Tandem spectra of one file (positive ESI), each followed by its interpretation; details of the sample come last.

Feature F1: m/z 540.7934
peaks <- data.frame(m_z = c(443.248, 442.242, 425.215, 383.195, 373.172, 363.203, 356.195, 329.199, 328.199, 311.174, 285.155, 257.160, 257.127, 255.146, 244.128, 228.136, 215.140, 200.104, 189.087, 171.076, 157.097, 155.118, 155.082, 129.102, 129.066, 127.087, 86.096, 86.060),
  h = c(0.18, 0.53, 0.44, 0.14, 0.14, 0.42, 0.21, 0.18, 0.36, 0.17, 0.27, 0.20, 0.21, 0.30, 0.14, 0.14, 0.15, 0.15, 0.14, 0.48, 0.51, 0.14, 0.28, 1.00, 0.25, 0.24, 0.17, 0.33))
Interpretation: Small ions: 171.076 C7H11N2O3+, 129.102 C6H13N2O+, 129.066 C5H9N2O2+, 86.096 C5H12N+, 86.060 C4H8NO+. Often a marker: 86.096 (leucine or isoleucine immonium); isomers are possible. No formula scored well. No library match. Observed at 2.3 min.

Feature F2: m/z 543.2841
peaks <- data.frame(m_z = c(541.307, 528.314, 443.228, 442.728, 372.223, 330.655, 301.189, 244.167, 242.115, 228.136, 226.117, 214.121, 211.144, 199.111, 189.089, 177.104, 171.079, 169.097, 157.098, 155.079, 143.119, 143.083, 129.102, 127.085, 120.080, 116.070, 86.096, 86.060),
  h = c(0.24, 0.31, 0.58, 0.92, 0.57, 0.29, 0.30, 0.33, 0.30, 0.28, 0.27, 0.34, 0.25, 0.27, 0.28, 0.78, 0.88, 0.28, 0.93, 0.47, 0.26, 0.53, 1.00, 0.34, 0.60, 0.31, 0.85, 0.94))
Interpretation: Small ions: 116.070 C5H10NO2+, 86.096 C5H12N+, 86.060 C4H8NO+. Often a marker: 86.096 (leucine or isoleucine immonium); isomers are possible. No formula scored well. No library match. Observed at 2.4 min.

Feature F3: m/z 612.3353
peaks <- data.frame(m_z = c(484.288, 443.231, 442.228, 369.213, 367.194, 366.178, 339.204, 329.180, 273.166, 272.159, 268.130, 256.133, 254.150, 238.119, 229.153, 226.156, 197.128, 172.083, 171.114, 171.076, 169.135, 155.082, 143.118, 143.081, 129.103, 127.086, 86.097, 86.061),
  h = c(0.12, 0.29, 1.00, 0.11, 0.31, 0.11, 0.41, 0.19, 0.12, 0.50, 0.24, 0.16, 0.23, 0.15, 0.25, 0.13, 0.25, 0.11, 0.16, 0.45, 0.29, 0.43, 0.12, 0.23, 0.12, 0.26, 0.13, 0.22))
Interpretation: Ion formula probably C27H46N7O9+. Estimated probability 0.60. Observed at 2.4 min.
Assigned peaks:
86.061 C4H8NO+
86.097 C5H12N+
127.086 C6H11N2O+
129.103 C6H13N2O+
143.081 C6H11N2O2+
143.118 C7H15N2O+
155.082 C7H11N2O2+
169.135 C9H17N2O+
171.076 C7H11N2O3+
172.083 C5H10N5O2+
197.128 C10H17N2O2+
226.156 C11H20N3O2+
238.119 C11H16N3O3+
254.150 C12H20N3O3+
256.133 C16H18NO2+
273.166 C10H21N6O3+
366.178 C16H24N5O5+
442.228 C19H32N5O7+

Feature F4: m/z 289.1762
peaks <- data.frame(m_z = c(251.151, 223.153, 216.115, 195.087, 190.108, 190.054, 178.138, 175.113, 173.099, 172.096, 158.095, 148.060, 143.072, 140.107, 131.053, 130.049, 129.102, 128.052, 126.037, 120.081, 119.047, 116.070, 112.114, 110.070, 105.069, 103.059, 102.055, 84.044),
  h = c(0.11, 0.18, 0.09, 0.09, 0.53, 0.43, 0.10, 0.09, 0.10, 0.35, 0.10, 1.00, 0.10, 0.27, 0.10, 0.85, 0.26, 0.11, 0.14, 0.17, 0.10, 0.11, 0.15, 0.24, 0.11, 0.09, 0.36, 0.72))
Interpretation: Ion formula probably C13H25N2O5+. Estimated probability 0.65. Observed at 2.5 min.
Assigned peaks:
84.044 C4H6NO+
102.055 C4H8NO2+
105.069 C8H9+
116.070 C5H10NO2+
120.081 C8H10N+
129.102 C6H13N2O+
130.049 C5H8NO3+
140.107 C8H14NO+
143.072 C10H9N+•
148.060 C5H10NO4+
172.096 C8H14NO3+
190.108 C8H16NO4+ loss of C5H9NO
223.153 C10H23O5+ loss of C3H2N2

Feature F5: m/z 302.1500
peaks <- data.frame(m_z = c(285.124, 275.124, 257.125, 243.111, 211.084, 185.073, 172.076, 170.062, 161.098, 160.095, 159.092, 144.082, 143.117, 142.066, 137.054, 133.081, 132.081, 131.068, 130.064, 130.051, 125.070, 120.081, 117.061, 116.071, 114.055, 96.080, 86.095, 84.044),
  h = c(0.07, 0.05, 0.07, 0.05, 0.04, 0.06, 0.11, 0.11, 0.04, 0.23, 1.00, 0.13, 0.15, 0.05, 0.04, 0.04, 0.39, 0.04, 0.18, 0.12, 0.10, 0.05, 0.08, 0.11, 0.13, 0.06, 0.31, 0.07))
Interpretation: Likely trp-pro, NC(Cc1c[nH]c2ccccc12)C(=O)N1CCCC1C(=O)O or a close isomer (C16H19N3O3, [M+H]+). Class: Carboxylic acids and derivatives. Estimated probability 0.75. Observed at 2.5 min.
Candidates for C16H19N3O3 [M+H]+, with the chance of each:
75% trp-pro, NC(Cc1c[nH]c2ccccc12)C(=O)N1CCCC1C(=O)O
25% not listed
Assigned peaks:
84.044 C4H6NO+
86.095 C5H12N+
96.080 C6H10N+
114.055 C5H8NO2+
116.071 C5H10NO2+
120.081 C8H10N+
130.051 C5H8NO3+
130.064 C9H8N+
132.081 C9H10N+
143.117 C7H15N2O+
159.092 C10H11N2+
172.076 C11H10NO+
285.124 C16H17N2O3+ loss of NH3

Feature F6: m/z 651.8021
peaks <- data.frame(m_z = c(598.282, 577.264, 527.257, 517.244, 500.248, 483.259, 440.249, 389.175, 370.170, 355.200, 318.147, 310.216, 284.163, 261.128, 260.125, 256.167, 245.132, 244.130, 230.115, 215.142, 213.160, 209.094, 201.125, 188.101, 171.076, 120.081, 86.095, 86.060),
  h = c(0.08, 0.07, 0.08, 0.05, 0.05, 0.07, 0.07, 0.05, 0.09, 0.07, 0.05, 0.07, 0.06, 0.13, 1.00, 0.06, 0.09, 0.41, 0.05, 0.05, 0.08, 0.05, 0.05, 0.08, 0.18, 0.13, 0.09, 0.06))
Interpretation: Small ions: 120.081 C8H10N+, 86.060 C4H8NO+. No formula scored well. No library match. Observed at 2.5 min.

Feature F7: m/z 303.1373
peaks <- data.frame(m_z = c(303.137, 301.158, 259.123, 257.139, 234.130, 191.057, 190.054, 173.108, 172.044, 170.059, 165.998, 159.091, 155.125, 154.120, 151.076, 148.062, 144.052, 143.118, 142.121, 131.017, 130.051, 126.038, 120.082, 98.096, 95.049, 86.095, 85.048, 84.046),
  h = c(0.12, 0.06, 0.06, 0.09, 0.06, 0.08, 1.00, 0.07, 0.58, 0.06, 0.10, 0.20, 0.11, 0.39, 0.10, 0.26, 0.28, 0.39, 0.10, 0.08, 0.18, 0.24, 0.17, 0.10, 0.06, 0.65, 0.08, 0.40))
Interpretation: Ion formula probably C13H23N2O4S+. Estimated probability 0.53. Observed at 2.6 min.
Assigned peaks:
86.095 C5H12N+
95.049 C6H7O+
98.096 C6H12N+
126.038 C6H8NS+
131.017 C5H7O2S+
143.118 C7H15N2O+
148.062 C8H8N2O+•
151.076 C9H11O2+
159.091 C10H11N2+
173.108 C11H13N2+
190.054 C7H12NO3S+
303.137 precursor

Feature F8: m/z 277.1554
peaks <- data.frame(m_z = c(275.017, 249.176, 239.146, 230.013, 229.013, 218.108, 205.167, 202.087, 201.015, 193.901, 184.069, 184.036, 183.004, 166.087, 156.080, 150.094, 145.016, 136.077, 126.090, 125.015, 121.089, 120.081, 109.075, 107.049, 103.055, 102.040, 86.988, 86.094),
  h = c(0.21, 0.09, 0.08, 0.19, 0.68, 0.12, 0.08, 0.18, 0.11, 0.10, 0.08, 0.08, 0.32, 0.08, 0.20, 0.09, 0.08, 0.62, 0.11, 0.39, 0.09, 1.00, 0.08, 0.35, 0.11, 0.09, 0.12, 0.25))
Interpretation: The ion is C15H21N2O3+. This scan alone may not settle the call. Much of the strong signal is not assigned to this ion. Observed at 2.6 min.

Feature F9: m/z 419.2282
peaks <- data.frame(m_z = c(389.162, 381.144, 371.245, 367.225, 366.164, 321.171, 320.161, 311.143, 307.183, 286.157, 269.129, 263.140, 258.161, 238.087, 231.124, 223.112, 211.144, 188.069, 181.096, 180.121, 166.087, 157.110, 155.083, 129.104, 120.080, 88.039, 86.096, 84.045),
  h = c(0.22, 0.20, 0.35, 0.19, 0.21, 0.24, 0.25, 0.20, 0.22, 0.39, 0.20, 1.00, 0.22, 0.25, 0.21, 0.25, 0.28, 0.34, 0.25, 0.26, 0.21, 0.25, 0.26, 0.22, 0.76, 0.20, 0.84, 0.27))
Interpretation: Ion C21H31N4O5+, likely [M+H]+ of C21H30N4O5; structure open. This scan alone may not settle the call. Estimated probability 0.72. Observed at 2.6 min.
Assigned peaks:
84.045 C4H6NO+
86.096 C5H12N+
88.039 C3H6NO2+
120.080 C8H10N+
181.096 C9H13N2O2+
211.144 C11H19N2O2+
223.112 C16H15O+
258.161 C15H20N3O+
263.140 C14H19N2O3+
269.129 C16H17N2O2+
320.161 C16H22N3O4+ loss of C5H9NO

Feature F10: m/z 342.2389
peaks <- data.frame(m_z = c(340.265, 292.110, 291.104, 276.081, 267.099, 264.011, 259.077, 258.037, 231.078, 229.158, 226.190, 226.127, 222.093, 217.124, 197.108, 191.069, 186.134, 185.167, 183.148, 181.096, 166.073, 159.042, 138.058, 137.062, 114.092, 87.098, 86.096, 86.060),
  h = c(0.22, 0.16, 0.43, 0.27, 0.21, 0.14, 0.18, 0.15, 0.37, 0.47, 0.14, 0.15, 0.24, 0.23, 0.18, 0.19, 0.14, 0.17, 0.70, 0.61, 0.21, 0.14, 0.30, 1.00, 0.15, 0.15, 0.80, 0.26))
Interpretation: The ion is C17H32N3O4+. This scan alone may not settle the call. Much of the strong signal is not assigned to this ion. Observed at 2.6 min.

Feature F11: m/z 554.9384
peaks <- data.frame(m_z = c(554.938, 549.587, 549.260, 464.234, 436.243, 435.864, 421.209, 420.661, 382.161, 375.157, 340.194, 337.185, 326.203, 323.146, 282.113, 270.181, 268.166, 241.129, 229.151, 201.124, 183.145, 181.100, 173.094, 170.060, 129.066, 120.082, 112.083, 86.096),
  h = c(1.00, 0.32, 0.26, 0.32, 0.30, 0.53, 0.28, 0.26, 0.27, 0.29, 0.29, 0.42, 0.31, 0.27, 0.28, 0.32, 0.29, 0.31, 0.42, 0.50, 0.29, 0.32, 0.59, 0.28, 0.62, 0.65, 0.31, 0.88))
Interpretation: Small ions: 120.082 C8H10N+, 86.096 C5H12N+. Often a marker: 120.082 (phenylalanine immonium), 86.096 (leucine or isoleucine immonium); isomers are possible. No formula scored well. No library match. Observed at 2.6 min.

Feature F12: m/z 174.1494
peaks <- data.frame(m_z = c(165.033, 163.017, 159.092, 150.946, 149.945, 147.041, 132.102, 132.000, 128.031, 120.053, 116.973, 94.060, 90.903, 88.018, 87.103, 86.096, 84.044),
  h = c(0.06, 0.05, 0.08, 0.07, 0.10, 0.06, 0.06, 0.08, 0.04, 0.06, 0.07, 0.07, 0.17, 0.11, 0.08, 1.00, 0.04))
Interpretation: Ion C9H20NO2+, likely [M+H]+ of C9H19NO2; structure open. This scan alone may not settle the call. Estimated probability 0.86. Observed at 2.6 min.
Assigned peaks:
84.044 C4H6NO+ loss of C5H14O
86.096 C5H12N+ loss of C4H8O2
132.102 C6H14NO2+ loss of C3H6

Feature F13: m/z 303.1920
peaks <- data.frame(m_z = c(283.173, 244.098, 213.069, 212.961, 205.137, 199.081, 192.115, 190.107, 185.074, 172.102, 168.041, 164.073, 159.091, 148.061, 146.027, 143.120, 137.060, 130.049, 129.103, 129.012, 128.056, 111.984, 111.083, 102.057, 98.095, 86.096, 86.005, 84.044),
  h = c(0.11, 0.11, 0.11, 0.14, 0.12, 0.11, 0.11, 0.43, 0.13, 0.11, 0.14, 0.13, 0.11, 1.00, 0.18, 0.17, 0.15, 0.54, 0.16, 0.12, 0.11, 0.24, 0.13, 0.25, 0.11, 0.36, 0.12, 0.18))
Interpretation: Ion C14H27N2O5+, likely [M+H]+ of C14H26N2O5; structure open. Observed at 2.6 min.

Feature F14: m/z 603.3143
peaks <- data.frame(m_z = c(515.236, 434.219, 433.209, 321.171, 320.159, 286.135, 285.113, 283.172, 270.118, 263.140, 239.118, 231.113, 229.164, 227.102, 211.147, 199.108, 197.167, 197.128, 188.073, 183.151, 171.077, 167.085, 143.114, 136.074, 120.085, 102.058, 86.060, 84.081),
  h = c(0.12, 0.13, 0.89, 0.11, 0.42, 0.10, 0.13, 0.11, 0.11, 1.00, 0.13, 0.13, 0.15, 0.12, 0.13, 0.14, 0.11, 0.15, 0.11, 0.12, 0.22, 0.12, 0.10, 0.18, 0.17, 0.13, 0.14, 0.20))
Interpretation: Ion C29H43N6O8+, likely [M+H]+ of C29H42N6O8; structure open. Class: Carboxylic acids and derivatives. This scan alone may not settle the call. Estimated probability 0.92. Observed at 2.6 min.
Assigned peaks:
84.081 C5H10N+
86.060 C4H8NO+
136.074 C6H8N4+•
167.085 C13H11+
171.077 C7H11N2O3+
197.128 C10H17N2O2+
199.108 C9H15N2O3+
227.102 C10H15N2O4+
231.113 C13H15N2O2+
239.118 C15H15N2O+
263.140 C14H19N2O3+
270.118 C9H20NO8+
283.172 C8H23N6O5+
433.209 C21H29N4O6+
434.219 C23H32NO7+
515.236 C25H33N5O7+•

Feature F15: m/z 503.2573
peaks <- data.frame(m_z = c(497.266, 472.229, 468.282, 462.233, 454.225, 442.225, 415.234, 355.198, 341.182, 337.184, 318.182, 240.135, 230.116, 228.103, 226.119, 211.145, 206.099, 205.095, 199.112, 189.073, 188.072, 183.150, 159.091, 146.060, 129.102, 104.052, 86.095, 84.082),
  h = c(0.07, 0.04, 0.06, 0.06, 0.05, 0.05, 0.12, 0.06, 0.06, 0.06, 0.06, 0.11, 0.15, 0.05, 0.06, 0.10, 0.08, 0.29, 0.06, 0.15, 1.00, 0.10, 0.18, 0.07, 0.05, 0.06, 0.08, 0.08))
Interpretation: Small ions: 159.091 C10H11N2+, 84.082 C5H10N+. Often a marker: 159.091 (tryptophan immonium); isomers are possible. Candidate ion formulas, none certain: C27H39N2O5S+ (score 0.12, explains 88%). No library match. Observed at 2.7 min.

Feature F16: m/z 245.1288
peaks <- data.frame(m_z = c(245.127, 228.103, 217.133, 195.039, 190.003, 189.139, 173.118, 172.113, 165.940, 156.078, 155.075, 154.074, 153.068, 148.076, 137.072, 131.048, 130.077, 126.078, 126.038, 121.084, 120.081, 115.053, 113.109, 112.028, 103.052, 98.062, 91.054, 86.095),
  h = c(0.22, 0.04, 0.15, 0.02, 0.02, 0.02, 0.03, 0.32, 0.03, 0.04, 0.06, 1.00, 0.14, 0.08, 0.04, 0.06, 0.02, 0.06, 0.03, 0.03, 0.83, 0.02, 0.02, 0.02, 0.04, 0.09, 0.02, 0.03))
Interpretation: Likely cyclo(L-Phe-D-Pro), O=C1NC(Cc2ccccc2)C(=O)N2CCCC12 or a close isomer (C14H16N2O2, [M+H]+). Estimated probability 0.82. Observed at 2.7 min.
Candidates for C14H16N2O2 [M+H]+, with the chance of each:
82% cyclo(L-Phe-D-Pro), O=C1NC(Cc2ccccc2)C(=O)N2CCCC12
18% not listed
Assigned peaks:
120.081 C8H10N+
148.076 C9H10NO+ loss of C5H7NO
154.074 C7H10N2O2+•
172.113 C12H14N+ loss of C2H3NO2
217.133 C13H17N2O+ loss of CO
245.127 precursor

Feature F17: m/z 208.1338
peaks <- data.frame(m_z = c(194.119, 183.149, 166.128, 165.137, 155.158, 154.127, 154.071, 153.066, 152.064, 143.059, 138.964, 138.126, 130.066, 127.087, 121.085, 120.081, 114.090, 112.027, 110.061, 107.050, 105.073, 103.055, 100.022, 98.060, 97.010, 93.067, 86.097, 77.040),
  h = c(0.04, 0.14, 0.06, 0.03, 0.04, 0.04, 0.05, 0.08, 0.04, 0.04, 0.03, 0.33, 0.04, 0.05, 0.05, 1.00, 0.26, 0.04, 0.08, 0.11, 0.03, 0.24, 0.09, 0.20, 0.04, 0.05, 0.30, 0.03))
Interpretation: The ion is C12H18NO2+. This scan alone may not settle the call. Estimated probability 0.97. Observed at 2.7 min.
Assigned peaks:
86.097 C5H12N+
98.060 C5H8NO+
103.055 C8H7+
107.050 C7H7O+
120.081 C8H10N+ loss of C4H8O2

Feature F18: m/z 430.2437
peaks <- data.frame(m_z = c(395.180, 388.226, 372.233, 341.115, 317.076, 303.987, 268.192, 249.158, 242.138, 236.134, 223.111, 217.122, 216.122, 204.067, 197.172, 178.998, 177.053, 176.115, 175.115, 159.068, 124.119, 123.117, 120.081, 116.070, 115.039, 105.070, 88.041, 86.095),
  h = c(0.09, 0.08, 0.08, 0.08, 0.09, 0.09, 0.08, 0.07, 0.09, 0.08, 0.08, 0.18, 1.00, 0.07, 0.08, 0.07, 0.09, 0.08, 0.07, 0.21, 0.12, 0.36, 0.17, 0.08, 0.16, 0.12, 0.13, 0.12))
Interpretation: Ion formula probably C21H36NO8+. Estimated probability 0.67. Observed at 2.8 min.
Assigned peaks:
105.070 C8H9+
115.039 C5H7O3+
116.070 C5H10NO2+
120.081 C8H10N+
123.117 C9H15+
159.068 C10H9NO+•
204.067 C11H10NO3+
216.122 C10H18NO4+
217.122 C14H17O2+
223.111 C16H15O+
242.138 C12H20NO4+
268.192 C15H26NO3+

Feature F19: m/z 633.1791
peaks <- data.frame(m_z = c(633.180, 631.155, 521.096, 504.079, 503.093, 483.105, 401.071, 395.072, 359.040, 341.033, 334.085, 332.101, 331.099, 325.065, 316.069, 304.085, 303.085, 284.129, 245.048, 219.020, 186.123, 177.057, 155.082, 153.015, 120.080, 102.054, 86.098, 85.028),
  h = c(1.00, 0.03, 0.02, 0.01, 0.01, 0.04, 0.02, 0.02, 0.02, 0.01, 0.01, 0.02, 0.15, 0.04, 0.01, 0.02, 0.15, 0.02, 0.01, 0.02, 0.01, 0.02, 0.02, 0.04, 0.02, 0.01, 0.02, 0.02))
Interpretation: Small ions: 120.080 C8H10N+, 102.054 C4H8NO2+, 85.028 C4H5O2+. No formula scored well. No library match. Observed at 2.8 min.

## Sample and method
Organism or sample type: Bifidobacterium longum
Instrument: maXis
Strain: Bifidobacterium longum subsp. longum 35B
Time: 72 h anaerobic incubation
Method: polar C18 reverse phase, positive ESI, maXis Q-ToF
Material: bacterial culture
Extract: methanol
Medium: fecal culture medium with bile salts
Data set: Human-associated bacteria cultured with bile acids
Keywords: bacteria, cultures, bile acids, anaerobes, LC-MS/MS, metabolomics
